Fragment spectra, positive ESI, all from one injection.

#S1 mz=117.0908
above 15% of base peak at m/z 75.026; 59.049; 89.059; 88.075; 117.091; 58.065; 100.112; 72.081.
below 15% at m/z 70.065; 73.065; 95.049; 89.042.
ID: Possibly a dimer of the ion at 59.049. Neutral losses: C2H4 to 89.059. Small ions: 89.059 C4H9O2+, 88.075 C4H10NO+, 73.065 C4H9O+, 72.081 C4H10N+, 70.065 C4H8N+, 59.049 C3H7O+, 58.065 C3H8N+. Possible markers: 89.059 (polyethylene glycol unit). Formula: undetermined. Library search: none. Elutes at 10.4 min.

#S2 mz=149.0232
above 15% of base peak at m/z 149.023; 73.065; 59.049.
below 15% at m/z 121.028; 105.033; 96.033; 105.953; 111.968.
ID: Ion formula probably C8H5O3+. May be an in-source fragment. Elutes at 10.4 min.

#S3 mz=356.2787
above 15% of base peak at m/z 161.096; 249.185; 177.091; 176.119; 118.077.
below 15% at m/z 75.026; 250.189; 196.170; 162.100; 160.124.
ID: [M+NH4]+ of C20H34O4; best candidate, uncertain: 1,4-bis(2-tert-butylperoxypropan-2-yl)benzene, CC(C)(C)OOC(C)(C)c1ccc(C(C)(C)OOC(C)(C)C)cc1. Estimated probability 0.57. Elutes at 10.2 min.
Chance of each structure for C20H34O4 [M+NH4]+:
1,4-bis(2-tert-butylperoxypropan-2-yl)benzene, CC(C)(C)OOC(C)(C)c1ccc(C(C)(C)OOC(C)(C)C)cc1, p=0.57
other, p=0.43
Peaks:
118.077: C9H10+•
161.096: C11H13O+ loss of C9H25NO3
176.119: C12H16O+•
177.091: C11H13O2+ loss of C9H25NO2
196.170: C12H22NO+ loss of C8H16O3

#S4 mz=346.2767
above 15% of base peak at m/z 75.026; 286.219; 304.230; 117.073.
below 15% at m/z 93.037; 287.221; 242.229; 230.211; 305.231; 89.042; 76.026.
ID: Ion formula probably C19H40NO2S+. This ion alone may not settle the call. Estimated probability 0.62. Elutes at 10.4 min.
Peaks:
75.026: C3H7S+
93.037: C3H9OS+
117.073: C6H13S+
230.211: C13H28NO2+ loss of C6H12S
286.219: C16H32NOS+ loss of C3H8O
304.230: C16H34NO2S+ loss of C3H6

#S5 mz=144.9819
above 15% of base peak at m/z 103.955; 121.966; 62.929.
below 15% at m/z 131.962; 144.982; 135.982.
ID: Reads as inorganic or metal-containing ion. Estimated probability 0.80. Elutes at 10.4 min.

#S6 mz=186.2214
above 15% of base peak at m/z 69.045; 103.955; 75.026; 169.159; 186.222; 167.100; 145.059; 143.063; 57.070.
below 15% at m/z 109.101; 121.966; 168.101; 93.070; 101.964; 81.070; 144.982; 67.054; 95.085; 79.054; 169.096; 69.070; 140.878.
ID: Ion formula probably C12H28N+. This scan alone may not settle the call. Some main peaks are unassigned, so the spectrum may be mixed. Elutes at 10.4 min.

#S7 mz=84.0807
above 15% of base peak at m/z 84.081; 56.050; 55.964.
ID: Composition C5H10N+; not identified further. This scan alone may not settle the call. Estimated probability 0.98. Elutes at 10.2 min.
Chance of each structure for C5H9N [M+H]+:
Pentanenitrile, CCCCC#N, p=0.14
2-Methylbutyronitrile, CCC(C)C#N, p=0.07
other, p=0.79
Peaks:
56.050: C3H6N+ loss of C2H4
84.081: C5H10N+ (precursor)

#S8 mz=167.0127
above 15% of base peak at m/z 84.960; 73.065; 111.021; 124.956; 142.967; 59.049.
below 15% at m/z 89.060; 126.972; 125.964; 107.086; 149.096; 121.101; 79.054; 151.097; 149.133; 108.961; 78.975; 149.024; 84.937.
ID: Formula: undetermined. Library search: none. Elutes at 10.3 min.

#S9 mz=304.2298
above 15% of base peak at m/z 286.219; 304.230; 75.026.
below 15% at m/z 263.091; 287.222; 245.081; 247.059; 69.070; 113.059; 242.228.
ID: Neutral losses: H2O to 286.219. Small ions: 69.070 C5H9+. Formula candidates: C16H34NO2S+, score 0.21. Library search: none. Elutes at 10.3 min.

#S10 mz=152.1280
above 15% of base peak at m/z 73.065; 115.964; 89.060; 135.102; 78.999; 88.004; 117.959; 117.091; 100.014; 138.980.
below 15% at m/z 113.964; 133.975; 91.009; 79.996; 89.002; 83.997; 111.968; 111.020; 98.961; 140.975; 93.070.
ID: [M+NH4]+ of C6H14O3; best candidate, uncertain: 2-(2-Ethoxyethoxy)ethanol, CCOCCOCCO. Some main peaks are unassigned, so the spectrum may be mixed. Elutes at 10.3 min.

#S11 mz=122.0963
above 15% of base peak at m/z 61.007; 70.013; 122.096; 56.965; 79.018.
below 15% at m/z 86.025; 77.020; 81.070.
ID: Ion formula probably C8H12N+. This ion alone may not settle the call. Elutes at 10.3 min.

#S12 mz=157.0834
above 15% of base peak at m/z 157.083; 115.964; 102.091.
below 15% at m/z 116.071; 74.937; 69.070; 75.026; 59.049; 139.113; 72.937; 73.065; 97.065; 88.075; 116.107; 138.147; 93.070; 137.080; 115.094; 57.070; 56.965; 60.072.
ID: Ion formula probably C6H14NaO3+. This scan alone may not settle the call. Elutes at 10.4 min.

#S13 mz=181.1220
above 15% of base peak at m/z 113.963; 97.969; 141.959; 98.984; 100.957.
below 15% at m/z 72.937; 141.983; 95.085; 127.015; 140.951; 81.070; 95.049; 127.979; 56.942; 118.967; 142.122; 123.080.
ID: Composition C11H17O2+; not identified further. This scan alone may not settle the call. Some main peaks are unassigned, so the spectrum may be mixed. Elutes at 10.2 min.

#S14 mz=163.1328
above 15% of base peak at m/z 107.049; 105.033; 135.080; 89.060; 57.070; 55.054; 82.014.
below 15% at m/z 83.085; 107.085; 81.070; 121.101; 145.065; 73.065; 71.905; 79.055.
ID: C8H19O3+; most likely C8H18O3 as [M+H]+. No structure assigned. Some main peaks are unassigned, so the spectrum may be mixed. Elutes at 10.2 min.

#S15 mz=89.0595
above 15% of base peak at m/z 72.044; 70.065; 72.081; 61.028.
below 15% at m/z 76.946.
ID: Neutral losses: C2H4 to 61.028. Small ions: 61.028 C2H5O2+. Formula: undetermined. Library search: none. Elutes at 10.3 min.

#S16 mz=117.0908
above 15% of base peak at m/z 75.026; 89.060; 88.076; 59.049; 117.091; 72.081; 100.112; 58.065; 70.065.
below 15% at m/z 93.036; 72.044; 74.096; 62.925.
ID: Possibly a dimer of the ion at 59.049. Neutral losses: C2H4 to 89.060. Small ions: 89.060 C4H9O2+, 88.076 C4H10NO+, 72.081 C4H10N+, 72.044 C3H6NO+, 70.065 C4H8N+, 59.049 C3H7O+, 58.065 C3H8N+. Possible markers: 89.060 (polyethylene glycol unit), 70.065 (proline immonium). Formula: undetermined. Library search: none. Elutes at 10.3 min.

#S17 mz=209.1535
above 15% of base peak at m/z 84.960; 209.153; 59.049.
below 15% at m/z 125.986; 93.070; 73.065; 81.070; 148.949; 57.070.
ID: Composition C13H21O2+; not identified further. This scan alone may not settle the call. Elutes at 10.4 min.

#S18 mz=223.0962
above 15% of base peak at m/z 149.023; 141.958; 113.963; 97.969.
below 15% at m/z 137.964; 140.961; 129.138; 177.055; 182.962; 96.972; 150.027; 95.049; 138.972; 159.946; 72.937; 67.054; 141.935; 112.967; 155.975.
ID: [M+H]+ of C12H14O4; best candidate, uncertain: Diethyl phthalate, CCOC(=O)c1ccccc1C(=O)OCC. Some main peaks are unassigned, so the spectrum may be mixed. Elutes at 10.4 min.

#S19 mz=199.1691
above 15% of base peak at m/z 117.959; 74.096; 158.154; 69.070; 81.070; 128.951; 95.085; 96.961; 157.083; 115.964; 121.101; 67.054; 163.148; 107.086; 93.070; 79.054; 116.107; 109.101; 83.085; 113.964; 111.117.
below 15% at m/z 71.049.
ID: C12H23O2+; most likely C12H22O2 as [M+H]+. No structure assigned. Elutes at 10.5 min.

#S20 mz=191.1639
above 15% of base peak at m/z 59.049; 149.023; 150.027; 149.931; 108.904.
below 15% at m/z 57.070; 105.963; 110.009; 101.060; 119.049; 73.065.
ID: C10H23O3+; most likely C10H22O3 as [M+H]+. No structure assigned. Some main peaks are unassigned, so the spectrum may be mixed. Elutes at 10.3 min.

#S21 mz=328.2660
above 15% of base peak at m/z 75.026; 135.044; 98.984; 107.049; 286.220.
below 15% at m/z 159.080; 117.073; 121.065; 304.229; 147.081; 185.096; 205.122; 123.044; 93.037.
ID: Ion formula probably C19H38NOS+. This scan alone may not settle the call. Estimated probability 0.66. Elutes at 10.3 min.
Peaks:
75.026: C3H7S+
107.049: C7H7O+
117.073: C6H13S+
121.065: C8H9O+
286.220: C16H32NOS+ loss of C3H6

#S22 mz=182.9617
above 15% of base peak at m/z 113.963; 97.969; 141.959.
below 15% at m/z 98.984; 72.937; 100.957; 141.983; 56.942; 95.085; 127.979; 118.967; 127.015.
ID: Reads as inorganic or metal-containing ion. Estimated probability 0.80. Elutes at 10.4 min.

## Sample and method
The study covers: Aspergillaceae sp., Meruliaceae sp.
MS platform: Q Exactive Plus
Study design: Thirty wood species were naturally inoculated, wetted and held at high humidity to study microbial growth. Ethanol swab extracts of the microbial growth (SE) and methanol/water extracts of unwetted wood shavings (WS) were analysed by LC-MS/MS to relate wood chemistry to microbial growth.
Method: reverse phase LC-MS/MS, Q Exactive Plus
Extract: ethanol swab extract
Material: surface swab of wetted wood coupon (microbial growth)
Data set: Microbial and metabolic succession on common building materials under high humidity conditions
